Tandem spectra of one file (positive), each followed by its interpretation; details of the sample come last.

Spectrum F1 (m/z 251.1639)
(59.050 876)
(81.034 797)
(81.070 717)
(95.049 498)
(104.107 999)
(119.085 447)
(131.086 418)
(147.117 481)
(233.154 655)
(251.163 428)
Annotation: Ion formula C15H23O3+; adduct and structure open. tR 2.6 min.
Peak assignments: 251.163 C15H23O3+ (precursor); 233.154 C15H21O2+; 147.117 C11H15+; 131.086 C10H11+; 119.085 C9H11+; 95.049 C6H7O+; 81.070 C6H9+; 81.034 C5H5O+; 59.050 C3H7O+
Candidates for C15H22O3 [M+H]+, with the chance of each: 11-(furan-2-yl)undec-9-enoic acid, O=C(O)CCCCCCCC=CCc1ccco1, p=0.18; other, p=0.82

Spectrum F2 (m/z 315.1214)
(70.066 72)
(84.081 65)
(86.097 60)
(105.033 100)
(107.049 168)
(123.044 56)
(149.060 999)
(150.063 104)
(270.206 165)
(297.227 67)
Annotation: Likely formula C18H18O5 ([M+H]+, ion C18H19O5+). tR 2.5 min.
Peak assignments: 149.060 C9H9O2+; 123.044 C7H7O2+; 107.049 C7H7O+; 105.033 C7H5O+
Candidates for C18H18O5 [M+H]+, with the chance of each: 5-Hydroxyenterolactone, O=C1OCC(Cc2cccc(O)c2)C1Cc1cc(O)cc(O)c1, p=0.10; 4-Hydroxyenterolactone, O=C1OCC(Cc2cccc(O)c2)C1Cc1ccc(O)c(O)c1, p=0.06; 4'-Hydroxyenterolactone, O=C1OCC(Cc2ccc(O)c(O)c2)C1Cc1cccc(O)c1, p=0.04; 6'-Hydroxyenterolactone, O=C1OCC(Cc2cc(O)ccc2O)C1Cc1cccc(O)c1, p=0.03; other, p=0.77

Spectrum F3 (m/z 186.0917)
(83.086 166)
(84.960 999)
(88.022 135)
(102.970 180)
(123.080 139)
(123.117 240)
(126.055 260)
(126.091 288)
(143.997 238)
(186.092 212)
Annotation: Ion formula C12H12NO+; adduct and structure open. Possibly formed in the source. Some main peaks are unassigned, so the spectrum may be mixed. tR 2.5 min.

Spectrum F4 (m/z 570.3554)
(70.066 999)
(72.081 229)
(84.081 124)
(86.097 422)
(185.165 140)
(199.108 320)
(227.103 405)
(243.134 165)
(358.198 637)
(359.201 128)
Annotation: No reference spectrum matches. No formula scored well. Fragments with one fitting formula: 86.097 C5H12N+, 84.081 C5H10N+, 72.081 C4H10N+, 70.066 C4H8N+. Often a marker: 86.097 (leucine or isoleucine immonium), 70.066 (proline immonium); isomers are possible. tR 2.7 min.

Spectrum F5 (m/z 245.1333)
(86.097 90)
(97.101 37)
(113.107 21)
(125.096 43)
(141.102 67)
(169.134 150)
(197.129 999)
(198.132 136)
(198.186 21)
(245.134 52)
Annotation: Ion formula probably C19H17+. Possibly formed in the source. Some main peaks are unassigned, so the spectrum may be mixed. tR 2.7 min.

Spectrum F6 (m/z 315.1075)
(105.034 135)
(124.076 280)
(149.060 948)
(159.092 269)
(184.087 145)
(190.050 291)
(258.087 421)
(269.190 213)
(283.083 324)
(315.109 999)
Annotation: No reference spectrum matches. No formula scored well. Losses from the precursor: CH4O to 283.083. Fragments with one fitting formula: 159.092 C10H11N2+, 124.076 C7H10NO+. Often a marker: 159.092 (tryptophan immonium); isomers are possible. tR 2.7 min.

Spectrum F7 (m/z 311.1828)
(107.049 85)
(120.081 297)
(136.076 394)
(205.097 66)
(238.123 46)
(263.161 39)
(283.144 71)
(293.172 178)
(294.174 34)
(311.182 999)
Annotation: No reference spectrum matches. No formula scored well. Losses from the precursor: H2O to 293.172. Fragments with one fitting formula: 136.076 C8H10NO+, 120.081 C8H10N+, 107.049 C7H7O+. Often a marker: 136.076 (tyrosine immonium), 120.081 (phenylalanine immonium); isomers are possible. tR 2.5 min.

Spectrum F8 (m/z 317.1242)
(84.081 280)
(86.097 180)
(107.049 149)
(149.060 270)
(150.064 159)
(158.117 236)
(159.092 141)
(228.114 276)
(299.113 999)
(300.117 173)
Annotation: Likely formula C15H16N4O4 ([M+H]+, ion C15H17N4O4+). tR 2.5 min.
Peak assignments: 299.113 C15H15N4O3+; 228.114 C13H14N3O+; 159.092 C10H11N2+; 149.060 C9H9O2+; 107.049 C7H7O+; 86.097 C5H12N+; 84.081 C5H10N+

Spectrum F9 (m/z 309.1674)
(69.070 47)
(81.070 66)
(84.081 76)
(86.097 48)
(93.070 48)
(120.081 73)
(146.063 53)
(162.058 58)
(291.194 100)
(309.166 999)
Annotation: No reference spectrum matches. No formula scored well. Fragments with one fitting formula: 120.081 C8H10N+, 93.070 C7H9+, 86.097 C5H12N+, 84.081 C5H10N+, 81.070 C6H9+, 69.070 C5H9+. Often a marker: 120.081 (phenylalanine immonium), 86.097 (leucine or isoleucine immonium), 84.081 (lysine or pipecolate immonium); isomers are possible. tR 2.5 min.

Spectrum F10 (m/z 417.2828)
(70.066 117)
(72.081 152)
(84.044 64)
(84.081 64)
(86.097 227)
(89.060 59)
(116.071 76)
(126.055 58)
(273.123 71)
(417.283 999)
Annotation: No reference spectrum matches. No formula scored well. Fragments with one fitting formula: 116.071 C5H10NO2+, 89.060 C4H9O2+, 86.097 C5H12N+, 84.081 C5H10N+, 84.044 C4H6NO+, 72.081 C4H10N+, 70.066 C4H8N+. Often a marker: 89.060 (polyethylene glycol unit), 86.097 (leucine or isoleucine immonium), 84.081 (lysine or pipecolate immonium); isomers are possible. tR 2.6 min.

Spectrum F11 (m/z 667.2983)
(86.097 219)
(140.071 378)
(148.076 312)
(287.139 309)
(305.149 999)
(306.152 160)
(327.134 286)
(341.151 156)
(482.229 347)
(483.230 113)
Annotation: Likely formula C34H42N4O10 ([M+H]+, ion C34H43N4O10+). tR 2.6 min.
Peak assignments: 483.230 C30H31N2O4+; 482.229 C26H32N3O6+; 341.151 C19H21N2O4+; 327.134 C18H19N2O4+; 305.149 C16H21N2O4+; 287.139 C16H19N2O3+; 148.076 C9H10NO+; 140.071 C7H10NO2+; 86.097 C5H12N+
Candidates for C34H42N4O10 [M+H]+, with the chance of each: COC(=O)C1C(=O)c2c([nH]c(CC3NC(=O)C(C)=C3CCO)c2C)C1c1[nH]c(CC2NC(=O)C(C(O)CO)=C2C)c(C)c1CCC(=O)O (in silico), p=0.07; Cc1c(C=O)[nH]c(Cc2[nH]c3c(c2C)C(=O)C(C(=O)O)C3c2[nH]c(CC3NC(=O)C(C(O)CO)C3C)c(C)c2CCC(=O)O)c1CCO (in silico), p=0.03; other, p=0.90

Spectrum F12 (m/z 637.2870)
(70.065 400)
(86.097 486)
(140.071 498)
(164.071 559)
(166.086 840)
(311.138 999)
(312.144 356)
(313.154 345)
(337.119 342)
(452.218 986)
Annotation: Ion formula probably C33H41N4O9+. tR 2.6 min.
Peak assignments: 452.218 C25H30N3O5+; 337.119 C19H17N2O4+; 313.154 C18H21N2O3+; 311.138 C18H19N2O3+; 166.086 C9H12NO2+; 164.071 C9H10NO2+; 140.071 C7H10NO2+; 86.097 C5H12N+; 70.065 C4H8N+

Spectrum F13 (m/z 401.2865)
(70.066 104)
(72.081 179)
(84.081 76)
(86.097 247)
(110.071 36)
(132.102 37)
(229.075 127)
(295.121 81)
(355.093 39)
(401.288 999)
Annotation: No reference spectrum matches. No formula scored well. Fragments with one fitting formula: 132.102 C6H14NO2+, 110.071 C5H8N3+, 86.097 C5H12N+, 84.081 C5H10N+, 72.081 C4H10N+, 70.066 C4H8N+. Often a marker: 86.097 (leucine or isoleucine immonium), 84.081 (lysine or pipecolate immonium), 70.066 (proline immonium); isomers are possible. tR 2.6 min.

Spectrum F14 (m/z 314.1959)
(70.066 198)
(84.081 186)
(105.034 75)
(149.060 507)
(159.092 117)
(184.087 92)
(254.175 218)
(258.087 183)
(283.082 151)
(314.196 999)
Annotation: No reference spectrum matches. Ranked ion formulas (unconfirmed): C16H28NO5+, score 0.78. Top candidate: [M+H]+ of C16H27NO5. Assuming C16H28NO5+: assigned ions: 254.175 C14H24NO3+, 149.060 C9H9O2+, 105.034 C7H5O+, 84.081 C5H10N+, 70.066 C4H8N+. Losses from the precursor: C2H4O2 to 254.175. tR 2.6 min.

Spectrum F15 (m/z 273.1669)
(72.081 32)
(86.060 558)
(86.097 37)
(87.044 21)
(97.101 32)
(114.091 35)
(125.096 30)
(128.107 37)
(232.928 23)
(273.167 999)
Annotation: Likely inorganic or metal-containing ion. This scan alone may not settle the call. tR 2.5 min.

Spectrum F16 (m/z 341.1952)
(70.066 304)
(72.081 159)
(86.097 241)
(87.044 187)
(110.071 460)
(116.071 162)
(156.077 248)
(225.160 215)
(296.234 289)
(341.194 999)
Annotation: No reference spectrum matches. No formula scored well. Fragments with one fitting formula: 156.077 C6H10N3O2+, 116.071 C5H10NO2+, 110.071 C5H8N3+, 87.044 C4H7O2+, 86.097 C5H12N+, 72.081 C4H10N+, 70.066 C4H8N+. Often a marker: 110.071 (histidine immonium), 86.097 (leucine or isoleucine immonium), 70.066 (proline immonium); isomers are possible. tR 2.5 min.

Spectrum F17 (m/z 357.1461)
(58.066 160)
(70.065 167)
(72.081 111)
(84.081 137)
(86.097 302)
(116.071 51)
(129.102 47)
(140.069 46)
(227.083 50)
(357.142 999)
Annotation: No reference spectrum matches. No formula scored well. Fragments with one fitting formula: 129.102 C6H13N2O+, 116.071 C5H10NO2+, 86.097 C5H12N+, 84.081 C5H10N+, 72.081 C4H10N+, 70.065 C4H8N+, 58.066 C3H8N+. Often a marker: 86.097 (leucine or isoleucine immonium), 84.081 (lysine or pipecolate immonium), 70.065 (proline immonium); isomers are possible. tR 2.5 min.

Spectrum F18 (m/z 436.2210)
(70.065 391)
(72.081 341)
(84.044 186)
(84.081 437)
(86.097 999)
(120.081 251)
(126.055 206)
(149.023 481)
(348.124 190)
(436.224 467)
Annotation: Likely formula C25H29N3O4 ([M+H]+, ion C25H30N3O4+). This scan alone may not settle the call. tR 2.6 min.
Peak assignments: 436.224 C25H30N3O4+ (precursor); 348.124 C21H18NO4+; 149.023 C8H5O3+; 126.055 C6H8NO2+; 120.081 C8H10N+; 86.097 C5H12N+; 84.081 C5H10N+; 84.044 C4H6NO+; 72.081 C4H10N+; 70.065 C4H8N+
Candidates for C25H29N3O4 [M+H]+, with the chance of each: Cadabicine, O=C1C=Cc2ccc(O)c(c2)Oc2ccc(cc2)C=CC(=O)NCCCNCCCCN1, p=0.16; O=C1C=Cc2ccc(cc2)Oc2cc(ccc2O)C=CC(=O)NCCCNCCCCN1 (in silico), p=0.04; other, p=0.80

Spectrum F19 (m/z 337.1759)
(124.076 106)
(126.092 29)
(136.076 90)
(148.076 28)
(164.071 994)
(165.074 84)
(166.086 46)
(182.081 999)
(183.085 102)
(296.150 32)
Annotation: Likely formula C17H24N2O5 ([M+H]+, ion C17H25N2O5+). This scan alone may not settle the call. tR 2.7 min.
Peak assignments: 182.081 C9H12NO3+; 166.086 C9H12NO2+; 164.071 C9H10NO2+; 136.076 C8H10NO+; 124.076 C7H10NO+

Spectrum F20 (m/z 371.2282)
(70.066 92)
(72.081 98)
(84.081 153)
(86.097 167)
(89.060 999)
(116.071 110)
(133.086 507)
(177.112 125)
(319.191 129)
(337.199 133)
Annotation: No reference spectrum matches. No formula scored well. Fragments with one fitting formula: 133.086 C6H13O3+, 116.071 C5H10NO2+, 89.060 C4H9O2+, 86.097 C5H12N+, 84.081 C5H10N+, 72.081 C4H10N+, 70.066 C4H8N+. Often a marker: 133.086 (polyethylene glycol unit), 89.060 (polyethylene glycol unit), 86.097 (leucine or isoleucine immonium); isomers are possible. tR 2.5 min.

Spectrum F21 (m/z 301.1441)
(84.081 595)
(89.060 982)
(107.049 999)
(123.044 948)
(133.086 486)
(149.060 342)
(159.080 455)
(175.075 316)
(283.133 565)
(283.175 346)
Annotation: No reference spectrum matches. No formula scored well. Losses from the precursor: H2O to 283.133. Fragments with one fitting formula: 133.086 C6H13O3+, 107.049 C7H7O+, 89.060 C4H9O2+, 84.081 C5H10N+. Often a marker: 133.086 (polyethylene glycol unit), 89.060 (polyethylene glycol unit), 84.081 (lysine or pipecolate immonium); isomers are possible. tR 2.6 min.

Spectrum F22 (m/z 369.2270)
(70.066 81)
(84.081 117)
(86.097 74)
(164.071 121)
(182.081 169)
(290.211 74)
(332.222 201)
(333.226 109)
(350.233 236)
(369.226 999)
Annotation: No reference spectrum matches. No formula scored well. Fragments with one fitting formula: 86.097 C5H12N+, 84.081 C5H10N+, 70.066 C4H8N+. Often a marker: 86.097 (leucine or isoleucine immonium), 84.081 (lysine or pipecolate immonium), 70.066 (proline immonium); isomers are possible. tR 2.6 min.

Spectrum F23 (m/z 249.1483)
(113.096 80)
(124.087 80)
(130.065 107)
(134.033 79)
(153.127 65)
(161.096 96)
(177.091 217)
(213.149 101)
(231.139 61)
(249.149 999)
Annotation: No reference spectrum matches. No formula scored well. Losses from the precursor: H2O to 231.139. Fragments with one fitting formula: 113.096 C7H13O+. tR 2.7 min.

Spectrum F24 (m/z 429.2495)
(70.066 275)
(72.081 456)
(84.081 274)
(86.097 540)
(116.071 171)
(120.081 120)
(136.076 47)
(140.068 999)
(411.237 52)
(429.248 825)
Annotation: Ion formula probably C23H33N4O4+. Another ion of the same compound would help confirm this. tR 2.6 min.
Peak assignments: 429.248 C23H33N4O4+ (precursor); 140.068 C5H8N4O+•; 136.076 C8H10NO+; 120.081 C8H10N+; 116.071 C5H10NO2+; 86.097 C5H12N+; 84.081 C5H10N+; 72.081 C4H10N+; 70.066 C4H8N+

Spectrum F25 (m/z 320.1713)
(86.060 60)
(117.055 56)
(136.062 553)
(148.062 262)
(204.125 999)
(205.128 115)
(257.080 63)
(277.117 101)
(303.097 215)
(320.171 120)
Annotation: Likely formula C15H21N5O3 ([M+H]+, ion C15H22N5O3+). tR 2.5 min.
Peak assignments: 320.171 C15H22N5O3+ (precursor); 277.117 C12H15N5O3+•; 204.125 C10H14N5+; 148.062 C6H6N5+; 136.062 C5H6N5+; 117.055 C5H9O3+; 86.060 C4H8NO+
Candidates for C15H21N5O3 [M+H]+, with the chance of each: CC(C)=CCNc1ncnc2c1ncn2C1CC(O)C(CO)O1, p=0.30; 5  -Deoxy-deoxyzeatin riboside, CC(C)=CCNc1ncnc2c1ncn2C1OC(C)C(O)C1O, p=0.04; other, p=0.66

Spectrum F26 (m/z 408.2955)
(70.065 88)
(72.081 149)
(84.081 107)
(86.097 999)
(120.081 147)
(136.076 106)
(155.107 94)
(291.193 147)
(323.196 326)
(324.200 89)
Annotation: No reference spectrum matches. No formula scored well. Fragments with one fitting formula: 155.107 C9H15O2+, 136.076 C8H10NO+, 120.081 C8H10N+, 86.097 C5H12N+, 84.081 C5H10N+, 72.081 C4H10N+, 70.065 C4H8N+. Often a marker: 86.097 (leucine or isoleucine immonium); isomers are possible. tR 2.6 min.

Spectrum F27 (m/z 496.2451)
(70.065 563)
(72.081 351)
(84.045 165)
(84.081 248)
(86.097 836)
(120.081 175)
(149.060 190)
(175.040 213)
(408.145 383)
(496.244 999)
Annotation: Ion formula probably C27H34N3O6+. tR 2.5 min.
Peak assignments: 496.244 C27H34N3O6+ (precursor); 408.145 C23H22NO6+; 175.040 C10H7O3+; 149.060 C9H9O2+; 120.081 C8H10N+; 86.097 C5H12N+; 84.081 C5H10N+; 84.045 C4H6NO+; 72.081 C4H10N+; 70.065 C4H8N+
Candidates for C27H33N3O6 [M+H]+, with the chance of each: COc1c2ccc(c1OC)Oc1cc(ccc1O)C=CC(=O)NCCCNCCCCNC(=O)C=C2, p=0.09; COc1cc2cc(OC)c1C=CC(=O)NCCCCNCCCNC(=O)C=Cc1ccc(O)c(c1)O2, p=0.05; COc1cc2ccc1Oc1cc(cc(OC)c1O)C=CC(=O)NCCCCNCCCNC(=O)C=C2 (in silico), p=0.04; other, p=0.82

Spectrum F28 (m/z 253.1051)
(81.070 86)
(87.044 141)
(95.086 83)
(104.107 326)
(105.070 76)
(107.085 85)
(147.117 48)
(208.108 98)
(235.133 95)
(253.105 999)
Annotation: Ion formula probably C11H18NaO5+. tR 2.6 min.
Peak assignments: 253.105 C11H18NaO5+ (precursor); 107.085 C8H11+; 105.070 C8H9+; 95.086 C7H11+; 87.044 C4H7O2+; 81.070 C6H9+

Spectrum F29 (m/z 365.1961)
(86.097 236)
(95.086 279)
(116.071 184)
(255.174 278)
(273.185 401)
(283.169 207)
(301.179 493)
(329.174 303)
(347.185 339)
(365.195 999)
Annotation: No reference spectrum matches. No formula scored well. Losses from the precursor: H2O to 347.185, 2 H2O to 329.174, CH2O2 + H2O to 301.179. Fragments with one fitting formula: 116.071 C5H10NO2+, 95.086 C7H11+, 86.097 C5H12N+. Often a marker: 86.097 (leucine or isoleucine immonium); isomers are possible. tR 2.6 min.

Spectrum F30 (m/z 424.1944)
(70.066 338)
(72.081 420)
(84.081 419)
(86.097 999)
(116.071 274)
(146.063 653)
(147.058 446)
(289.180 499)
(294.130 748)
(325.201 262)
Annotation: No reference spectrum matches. No formula scored well. Fragments with one fitting formula: 116.071 C5H10NO2+, 86.097 C5H12N+, 84.081 C5H10N+, 72.081 C4H10N+, 70.066 C4H8N+. Often a marker: 86.097 (leucine or isoleucine immonium), 84.081 (lysine or pipecolate immonium), 70.066 (proline immonium); isomers are possible. tR 2.7 min.

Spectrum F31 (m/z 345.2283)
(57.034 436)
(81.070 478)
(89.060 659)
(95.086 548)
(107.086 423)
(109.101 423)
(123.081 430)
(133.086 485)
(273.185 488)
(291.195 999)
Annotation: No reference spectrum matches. No formula scored well. Fragments with one fitting formula: 123.081 C8H11O+, 109.101 C8H13+, 107.086 C8H11+, 95.086 C7H11+, 89.060 C4H9O2+, 81.070 C6H9+, 57.034 C3H5O+. Often a marker: 89.060 (polyethylene glycol unit); isomers are possible. tR 2.6 min.

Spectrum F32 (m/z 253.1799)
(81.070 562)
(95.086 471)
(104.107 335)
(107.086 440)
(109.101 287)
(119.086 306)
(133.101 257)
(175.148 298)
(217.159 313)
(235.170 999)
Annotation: Likely formula C15H24O3 ([M+H]+, ion C15H25O3+). tR 2.6 min.
Peak assignments: 235.170 C15H23O2+; 217.159 C15H21O+; 175.148 C13H19+; 133.101 C10H13+; 119.086 C9H11+; 109.101 C8H13+; 107.086 C8H11+; 95.086 C7H11+; 81.070 C6H9+

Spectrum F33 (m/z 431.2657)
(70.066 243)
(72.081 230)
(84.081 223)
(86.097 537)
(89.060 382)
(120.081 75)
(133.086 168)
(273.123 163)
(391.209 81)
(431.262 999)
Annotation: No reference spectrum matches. No formula scored well. Fragments with one fitting formula: 120.081 C8H10N+, 89.060 C4H9O2+, 86.097 C5H12N+, 84.081 C5H10N+, 72.081 C4H10N+, 70.066 C4H8N+. Often a marker: 89.060 (polyethylene glycol unit), 86.097 (leucine or isoleucine immonium), 84.081 (lysine or pipecolate immonium); isomers are possible. tR 2.7 min.

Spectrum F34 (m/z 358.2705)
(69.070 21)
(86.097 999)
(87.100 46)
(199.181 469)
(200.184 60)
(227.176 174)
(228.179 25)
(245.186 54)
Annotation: Likely formula C18H35N3O4 ([M+H]+, ion C18H36N3O4+). tR 2.6 min.
Peak assignments: 245.186 C12H25N2O3+; 227.176 C12H23N2O2+; 199.181 C11H23N2O+; 86.097 C5H12N+
Candidates for C18H35N3O4 [M+H]+, with the chance of each: Leu-leu-leu, CC(C)CC(N)C(=O)NC(CC(C)C)C(=O)NC(CC(C)C)C(=O)O, p=0.15; Ile-Ile-Ile, CCC(C)C(N)C(=O)NC(C(=O)NC(C(=O)O)C(C)CC)C(C)CC, p=0.04; other, p=0.81

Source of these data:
Organism or sample type: Mus musculus
Acquired on: Q Exactive
Run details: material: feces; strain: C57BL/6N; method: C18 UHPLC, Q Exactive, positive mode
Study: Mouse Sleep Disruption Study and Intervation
